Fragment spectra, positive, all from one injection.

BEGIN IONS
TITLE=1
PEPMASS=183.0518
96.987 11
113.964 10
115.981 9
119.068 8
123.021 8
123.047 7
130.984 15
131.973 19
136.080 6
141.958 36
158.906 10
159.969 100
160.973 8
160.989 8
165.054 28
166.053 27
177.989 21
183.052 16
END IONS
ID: Tentative composition C6H7N4O3+. This scan alone may not settle the call. Some main peaks are unassigned, so the spectrum may be mixed. Elutes at 34 s.

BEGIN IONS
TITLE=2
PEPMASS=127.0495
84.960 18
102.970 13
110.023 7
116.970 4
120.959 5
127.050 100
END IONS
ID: Tentative composition C5H7N2O2+. This scan alone may not settle the call. Elutes at 32 s.

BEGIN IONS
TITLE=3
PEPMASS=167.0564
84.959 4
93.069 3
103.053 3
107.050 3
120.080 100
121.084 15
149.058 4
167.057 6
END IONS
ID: Tentative composition C6H7N4O2+. This scan alone may not settle the call. Some main peaks are unassigned, so the spectrum may be mixed. Elutes at 52 s.

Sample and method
Species: Homo sapiens
MS platform: maXis impact HD
Material: stool (fecal swab)
Method: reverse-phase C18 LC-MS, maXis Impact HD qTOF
Extract: 90% ethanol-water
Dataset: American Gut Phase 1 - Metabolomics
